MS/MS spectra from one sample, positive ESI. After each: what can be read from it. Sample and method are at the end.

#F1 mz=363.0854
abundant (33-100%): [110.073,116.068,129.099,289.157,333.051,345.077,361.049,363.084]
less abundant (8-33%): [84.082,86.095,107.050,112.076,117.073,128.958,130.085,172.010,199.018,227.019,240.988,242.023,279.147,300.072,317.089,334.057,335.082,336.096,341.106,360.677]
Fragments with one fitting formula: 86.095 C5H12N+, 84.082 C5H10N+. Observed at 1.5 min.

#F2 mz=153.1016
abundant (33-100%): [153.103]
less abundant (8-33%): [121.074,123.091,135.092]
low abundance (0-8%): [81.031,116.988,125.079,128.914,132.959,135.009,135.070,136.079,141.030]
Tentative composition C8H13N2O+. Observed at 1.8 min.

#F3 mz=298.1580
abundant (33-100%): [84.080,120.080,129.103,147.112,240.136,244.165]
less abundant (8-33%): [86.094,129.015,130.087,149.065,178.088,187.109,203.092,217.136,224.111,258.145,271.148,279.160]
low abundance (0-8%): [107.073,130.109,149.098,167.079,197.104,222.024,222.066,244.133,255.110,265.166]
Precursor loses HCN to 271.148. Fragments with one fitting formula: 129.103 C6H13N2O+, 84.080 C5H10N+. Observed at 1.3 min.

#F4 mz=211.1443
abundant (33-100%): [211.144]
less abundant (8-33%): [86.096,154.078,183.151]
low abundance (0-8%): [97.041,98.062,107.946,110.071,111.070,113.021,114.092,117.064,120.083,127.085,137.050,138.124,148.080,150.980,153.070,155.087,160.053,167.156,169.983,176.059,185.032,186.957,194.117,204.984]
The ion is C11H19N2O2+. May be an in-source fragment. Observed at 1.3 min.

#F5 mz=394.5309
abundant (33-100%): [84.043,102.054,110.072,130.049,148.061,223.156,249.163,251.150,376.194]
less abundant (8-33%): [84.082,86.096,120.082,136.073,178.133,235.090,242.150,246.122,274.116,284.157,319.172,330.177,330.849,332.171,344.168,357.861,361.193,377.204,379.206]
Fragments with one fitting formula: 102.054 C4H8NO2+, 86.096 C5H12N+, 84.082 C5H10N+. Observed at 1.5 min.

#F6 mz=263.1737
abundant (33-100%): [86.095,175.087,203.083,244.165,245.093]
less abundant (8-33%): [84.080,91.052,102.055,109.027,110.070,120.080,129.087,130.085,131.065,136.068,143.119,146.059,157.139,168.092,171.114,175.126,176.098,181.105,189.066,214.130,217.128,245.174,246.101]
Fragments with one fitting formula: 102.055 C4H8NO2+, 86.095 C5H12N+, 84.080 C5H10N+. Observed at 1.3 min.

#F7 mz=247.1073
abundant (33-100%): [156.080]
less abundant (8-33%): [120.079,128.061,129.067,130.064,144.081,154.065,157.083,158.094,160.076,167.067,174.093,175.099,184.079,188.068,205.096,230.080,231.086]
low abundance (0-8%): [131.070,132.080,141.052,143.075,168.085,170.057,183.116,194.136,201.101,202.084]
Tentatively O=C(O)C1Cc2c([nH]c3ccccc23)C(CO)N1 (C13H14N2O3, [M+H]+). Confidence 0.64. Observed at 1.4 min.
Assigned peaks: m/z 230.080 C13H12NO3+ loss of NH3 | m/z 205.096 C11H13N2O2+ loss of C2H2O | m/z 202.084 C12H12NO2+ loss of CH3NO | m/z 201.101 C12H13N2O+ loss of CH2O2 | m/z 160.076 C10H10NO+ loss of C3H5NO2 | m/z 156.080 C11H10N+ loss of C2H5NO3 | m/z 154.065 C11H8N+ loss of C2H7NO3 | m/z 144.081 C10H10N+ | m/z 132.080 C9H10N+ | m/z 130.064 C9H8N+ | m/z 120.079 C8H10N+
Candidates for C13H14N2O3 [M+H]+, with the chance of each: 64% O=C(O)C1Cc2c([nH]c3ccccc23)C(CO)N1 | 4% 3-amino-5-(hydroxymethyl)-4-(1H-indol-3-yl)oxolan-2-one, NC1C(=O)OC(CO)C1c1c[nH]c2ccccc12 | 32% other

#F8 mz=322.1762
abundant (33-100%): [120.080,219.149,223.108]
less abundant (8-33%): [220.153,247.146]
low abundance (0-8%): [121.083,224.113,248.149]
[M+H]+ of C16H23N3O4; probably Val-Phe-Gly, CC(C)C(N)C(=O)NC(Cc1ccccc1)C(=O)NCC(=O)O or a near isomer. Confidence 0.79. Observed at 1.4 min.
Assigned peaks: m/z 247.146 C14H19N2O2+ loss of C2H5NO2 | m/z 223.108 C11H15N2O3+ loss of C5H9NO | m/z 219.149 C13H19N2O+ | m/z 120.080 C8H10N+
Candidates for C16H23N3O4 [M+H]+, with the chance of each: 79% Val-Phe-Gly, CC(C)C(N)C(=O)NC(Cc1ccccc1)C(=O)NCC(=O)O | 21% other

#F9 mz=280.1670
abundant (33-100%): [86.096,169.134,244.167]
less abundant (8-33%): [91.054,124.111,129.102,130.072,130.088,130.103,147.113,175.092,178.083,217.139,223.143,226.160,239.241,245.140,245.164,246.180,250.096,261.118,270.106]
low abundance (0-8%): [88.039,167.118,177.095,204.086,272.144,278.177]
Precursor loses H2S to 246.180. Fragments with one fitting formula: 88.039 C3H6NO2+, 86.096 C5H12N+. Formula candidates: C14H22N3O3+, score 0.10. Observed at 1.3 min.

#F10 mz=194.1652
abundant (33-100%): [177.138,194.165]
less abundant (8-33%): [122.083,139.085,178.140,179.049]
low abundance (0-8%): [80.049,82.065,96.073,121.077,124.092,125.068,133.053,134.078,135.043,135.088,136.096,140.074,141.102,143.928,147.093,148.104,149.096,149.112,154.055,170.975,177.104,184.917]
Ion C11H20N3+, likely [M+H]+ of C11H19N3; structure open. A better scan would help confirm this. Confidence 0.84. Observed at 1.5 min.
Assigned peaks: m/z 194.165 C11H20N3+ precursor | m/z 177.138 C11H17N2+ loss of NH3 | m/z 121.077 C7H9N2+ loss of C4H11N | m/z 82.065 C5H8N+ | m/z 80.049 C5H6N+

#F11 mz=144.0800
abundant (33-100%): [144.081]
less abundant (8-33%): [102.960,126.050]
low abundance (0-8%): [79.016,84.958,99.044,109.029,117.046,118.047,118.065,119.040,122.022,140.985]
The ion is C10H10N+. A better scan would help confirm this. Observed at 1.5 min.

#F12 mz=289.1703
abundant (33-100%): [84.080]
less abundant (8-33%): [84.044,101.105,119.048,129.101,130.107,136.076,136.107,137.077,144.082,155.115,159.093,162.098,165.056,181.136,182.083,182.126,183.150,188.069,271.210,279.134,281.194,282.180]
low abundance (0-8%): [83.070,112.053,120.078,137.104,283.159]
Fragments with one fitting formula: 84.080 C5H10N+, 84.044 C4H6NO+. Observed at 1.7 min.

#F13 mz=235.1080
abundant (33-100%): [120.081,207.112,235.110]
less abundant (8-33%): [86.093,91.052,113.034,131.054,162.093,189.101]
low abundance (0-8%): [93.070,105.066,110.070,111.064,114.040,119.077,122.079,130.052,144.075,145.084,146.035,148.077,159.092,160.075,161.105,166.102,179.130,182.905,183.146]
[M+H]+ of C12H14N2O3; probably CYCLO(-PHE-SER), O=C1NC(Cc2ccccc2)C(=O)NC1CO or a near isomer. Confidence 0.70. Observed at 1.4 min.
Assigned peaks: m/z 235.110 C12H15N2O3+ precursor | m/z 207.112 C11H15N2O2+ loss of CO | m/z 189.101 C11H13N2O+ loss of CH2O2 | m/z 160.075 C10H10NO+ loss of C2H5NO2 | m/z 159.092 C10H11N2+ loss of C2H4O3 | m/z 120.081 C8H10N+ | m/z 113.034 C4H5N2O2+ | m/z 105.066 C3H9N2O2+ | m/z 93.070 C7H9+ | m/z 91.052 C7H7+
Candidates for C12H14N2O3 [M+H]+, with the chance of each: 70% CYCLO(-PHE-SER), O=C1NC(Cc2ccccc2)C(=O)NC1CO | 30% other

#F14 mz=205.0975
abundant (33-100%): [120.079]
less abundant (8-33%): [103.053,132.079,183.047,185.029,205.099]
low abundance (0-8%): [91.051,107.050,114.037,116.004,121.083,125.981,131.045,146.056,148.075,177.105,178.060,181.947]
Ion C11H13N2O2+, likely [M+H]+ of C11H12N2O2; structure open. Likely class: Carboxylic acids and derivatives. A better scan would help confirm this. Confidence 0.92. Observed at 1.4 min.
Assigned peaks: m/z 205.099 C11H13N2O2+ precursor | m/z 148.075 C9H10NO+ loss of C2H3NO | m/z 132.079 C9H10N+ loss of C2H3NO2 | m/z 120.079 C8H10N+ loss of C3H3NO2 | m/z 107.050 C7H7O+ loss of C4H6N2O | m/z 103.053 C8H7+ | m/z 91.051 C2H7N2O2+
Candidates for C11H12N2O2 [M+H]+, with the chance of each: 30% O=C1CNC(=O)C(Cc2ccccc2)N1 | 7% 2-(aminomethyl)-4-benzyl-4H-1,3-oxazol-5-one, NCC1=NC(Cc2ccccc2)C(=O)O1 | 4% NC1=NC(Cc2ccccc2)C(=O)OC1 (in silico) | 59% other

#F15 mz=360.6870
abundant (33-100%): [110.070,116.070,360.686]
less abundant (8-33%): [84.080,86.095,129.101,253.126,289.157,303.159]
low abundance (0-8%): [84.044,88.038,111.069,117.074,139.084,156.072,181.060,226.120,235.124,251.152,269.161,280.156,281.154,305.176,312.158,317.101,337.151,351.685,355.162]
Fragments with one fitting formula: 116.070 C5H10NO2+, 86.095 C5H12N+, 84.080 C5H10N+. Observed at 1.7 min.

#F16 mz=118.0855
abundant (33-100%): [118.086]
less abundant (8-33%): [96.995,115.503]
Tentative composition C5H12NO2+. A better scan would help confirm this. Observed at 1.7 min.

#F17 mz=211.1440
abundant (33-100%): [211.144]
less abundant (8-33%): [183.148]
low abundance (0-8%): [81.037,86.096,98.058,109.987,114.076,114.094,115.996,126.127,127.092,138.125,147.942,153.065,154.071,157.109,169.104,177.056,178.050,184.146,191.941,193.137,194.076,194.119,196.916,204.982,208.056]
[M+H]+ of C11H18N2O2; a weak lead is Cyclo(proline-leucine), CC(C)CC1NC(=O)C2CCCN2C1=O or something close to it. Observed at 1.8 min.

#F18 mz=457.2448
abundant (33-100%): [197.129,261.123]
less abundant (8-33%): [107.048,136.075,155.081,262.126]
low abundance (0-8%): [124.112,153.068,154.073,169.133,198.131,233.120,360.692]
[M+H]+ of C24H32N4O5; a weak lead is Mabetailiamide, CC(C)C1NC(=O)C2CCCN2C(=O)C(Cc2ccc(O)cc2)NC(=O)C2CCCN2C1=O or something close to it. Confidence 0.59. Observed at 1.6 min.
Assigned peaks: m/z 261.123 C14H17N2O3+ | m/z 197.129 C10H17N2O2+ | m/z 169.133 C9H17N2O+ | m/z 155.081 C7H11N2O2+ | m/z 136.075 C8H10NO+ | m/z 107.048 C7H7O+
Candidates for C24H32N4O5 [M+H]+, with the chance of each: 59% Mabetailiamide, CC(C)C1NC(=O)C2CCCN2C(=O)C(Cc2ccc(O)cc2)NC(=O)C2CCCN2C1=O | 41% other

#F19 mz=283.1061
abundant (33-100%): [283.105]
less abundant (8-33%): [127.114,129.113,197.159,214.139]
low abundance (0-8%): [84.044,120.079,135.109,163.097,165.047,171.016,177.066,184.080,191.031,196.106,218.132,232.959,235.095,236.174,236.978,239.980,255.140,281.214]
The ion is C14H16N2NaO3+. Another ion of the same compound would help confirm this. Observed at 1.4 min.

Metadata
Source given for the study: Escherichia coli
Acquired on: maXis 4G
Sample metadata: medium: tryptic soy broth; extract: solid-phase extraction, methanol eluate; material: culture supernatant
Dataset: AMG Bloom Attack
Keywords: bacteria, cultures, bloom
MassIVE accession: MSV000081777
